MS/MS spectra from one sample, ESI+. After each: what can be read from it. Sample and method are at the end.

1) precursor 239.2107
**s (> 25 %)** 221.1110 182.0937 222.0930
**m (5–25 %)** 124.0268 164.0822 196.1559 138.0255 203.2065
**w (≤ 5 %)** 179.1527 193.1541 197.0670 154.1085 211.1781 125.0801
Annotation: Composition C14H27N2O+; not identified further. This scan alone may not settle the call. Much of the strong signal is not assigned to this ion. tR 21.5 min.

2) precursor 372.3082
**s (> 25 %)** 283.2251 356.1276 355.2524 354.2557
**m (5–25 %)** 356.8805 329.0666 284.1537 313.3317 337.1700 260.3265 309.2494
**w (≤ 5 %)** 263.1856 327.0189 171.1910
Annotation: Ion formula probably C21H42NO4+. Much of the strong signal is not assigned to this ion. tR 21.5 min.

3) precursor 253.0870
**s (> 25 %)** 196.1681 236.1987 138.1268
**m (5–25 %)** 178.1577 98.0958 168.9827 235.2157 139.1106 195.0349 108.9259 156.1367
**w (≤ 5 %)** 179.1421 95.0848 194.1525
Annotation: Low-mass fragments fit 139.1106 C9H15O+. No formula scored well. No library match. tR 21.6 min.

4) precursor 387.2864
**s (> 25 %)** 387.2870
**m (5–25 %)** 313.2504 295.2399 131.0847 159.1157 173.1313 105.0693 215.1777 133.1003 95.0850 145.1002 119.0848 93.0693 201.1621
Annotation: Tentatively the lipid MG 22:5 (C25H40O4, [M+H-H2O]+). (p = 0.53). tR 21.7 min.
Peak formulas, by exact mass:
- 93.0693 = C7H9+
- 95.0850 = C7H11+
- 105.0693 = C8H9+
- 119.0848 = C9H11+
- 131.0847 = C10H11+
- 133.1003 = C10H13+
- 145.1002 = C11H13+
- 159.1157 = C12H15+
- 173.1313 = C13H17+
- 201.1621 = C15H21+
- 215.1777 = C16H23+
- 295.2399 = C22H31+ loss of C3H8O3
- 313.2504 = C22H33O+ loss of C3H6O2
- 387.2870 = C25H39O3+ precursor

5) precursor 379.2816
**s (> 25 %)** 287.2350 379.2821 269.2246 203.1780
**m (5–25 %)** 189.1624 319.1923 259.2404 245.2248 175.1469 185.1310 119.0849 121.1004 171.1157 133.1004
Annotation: Ion C23H39O4+, likely [M+H]+ of C23H38O4; structure open. (p = 0.99). tR 21.8 min.
Peak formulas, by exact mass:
- 119.0849 = C9H11+
- 121.1004 = C9H13+
- 133.1004 = C10H13+
- 171.1157 = C13H15+
- 175.1469 = C13H19+
- 185.1310 = C14H17+
- 189.1624 = C14H21+
- 203.1780 = C15H23+
- 245.2248 = C18H29+
- 259.2404 = C19H31+
- 269.2246 = C20H29+
- 287.2350 = C20H31O+ loss of C3H8O3
- 379.2821 = C23H39O4+ precursor

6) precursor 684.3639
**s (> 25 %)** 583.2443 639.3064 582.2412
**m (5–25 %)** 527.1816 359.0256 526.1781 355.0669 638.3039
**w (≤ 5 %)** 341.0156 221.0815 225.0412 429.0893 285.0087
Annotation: Likely siloxane background ion. This scan alone may not settle the call. (p = 0.93). tR 22.2 min.

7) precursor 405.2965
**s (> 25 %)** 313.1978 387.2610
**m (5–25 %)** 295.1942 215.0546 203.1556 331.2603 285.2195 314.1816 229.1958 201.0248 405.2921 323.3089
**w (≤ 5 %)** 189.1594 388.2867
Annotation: Composition C25H41O4+; not identified further. This scan alone may not settle the call. Much of the strong signal is not assigned to this ion. tR 22.6 min.

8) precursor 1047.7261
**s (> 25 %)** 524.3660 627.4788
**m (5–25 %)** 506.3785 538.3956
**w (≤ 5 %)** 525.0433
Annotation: Composition C52H109N2O14P2+; not identified further. This scan alone may not settle the call. Much of the strong signal is not assigned to this ion. tR 23.2 min.

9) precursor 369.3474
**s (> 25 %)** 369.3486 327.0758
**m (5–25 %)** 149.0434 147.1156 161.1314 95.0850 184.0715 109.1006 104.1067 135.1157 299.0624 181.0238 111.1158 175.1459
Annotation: Low-mass fragments fit 161.1314 C12H17+, 147.1156 C11H15+, 135.1157 C10H15+, 111.1158 C8H15+, 109.1006 C8H13+, 104.1067 C5H14NO+, 95.0850 C7H11+. Commonly read as 104.1067 (choline), though other structures fit. No formula scored well. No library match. tR 23.3 min.

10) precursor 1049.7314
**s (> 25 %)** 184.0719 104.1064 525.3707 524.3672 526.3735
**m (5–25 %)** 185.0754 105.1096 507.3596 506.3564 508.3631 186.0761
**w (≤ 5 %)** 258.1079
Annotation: Ion formula probably C52H109N2O14P2+. The selected precursor is its M+2 isotope peak. (p = 0.76). tR 23.4 min.

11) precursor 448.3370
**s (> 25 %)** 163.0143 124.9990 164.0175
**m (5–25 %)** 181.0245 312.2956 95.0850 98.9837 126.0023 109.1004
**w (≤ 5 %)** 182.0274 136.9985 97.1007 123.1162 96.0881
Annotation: Ion formula probably C27H46NO4+. This scan alone may not settle the call. Much of the strong signal is not assigned to this ion. tR 23.6 min.

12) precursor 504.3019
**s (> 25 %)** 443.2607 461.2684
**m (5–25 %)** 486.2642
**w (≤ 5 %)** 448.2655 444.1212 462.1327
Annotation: Ion formula probably C23H48NNaO7P+. Much of the strong signal is not assigned to this ion. tR 23.8 min.

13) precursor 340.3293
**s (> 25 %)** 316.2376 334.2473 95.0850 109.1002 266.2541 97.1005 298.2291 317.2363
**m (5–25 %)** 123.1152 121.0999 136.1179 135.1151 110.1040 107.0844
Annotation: Low-mass fragments fit 121.0999 C9H13+, 109.1002 C8H13+, 107.0844 C8H11+, 97.1005 C7H13+, 95.0850 C7H11+. No formula scored well. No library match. tR 24.1 min.

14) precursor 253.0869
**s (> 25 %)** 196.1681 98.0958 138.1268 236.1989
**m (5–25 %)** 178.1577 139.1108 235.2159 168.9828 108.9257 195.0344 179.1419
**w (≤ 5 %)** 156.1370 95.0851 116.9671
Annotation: Low-mass fragments fit 139.1108 C9H15O+. No formula scored well. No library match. tR 24.2 min.

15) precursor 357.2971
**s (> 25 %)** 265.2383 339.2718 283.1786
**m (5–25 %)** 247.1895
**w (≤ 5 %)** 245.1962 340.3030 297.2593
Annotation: Composition C21H41O4+; not identified further. This scan alone may not settle the call. Much of the strong signal is not assigned to this ion. tR 24.2 min.

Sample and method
Sample origin: Mus musculus
Strain: C57BL/6J
Method: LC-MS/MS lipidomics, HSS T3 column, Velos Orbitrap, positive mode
Material: lung
Study: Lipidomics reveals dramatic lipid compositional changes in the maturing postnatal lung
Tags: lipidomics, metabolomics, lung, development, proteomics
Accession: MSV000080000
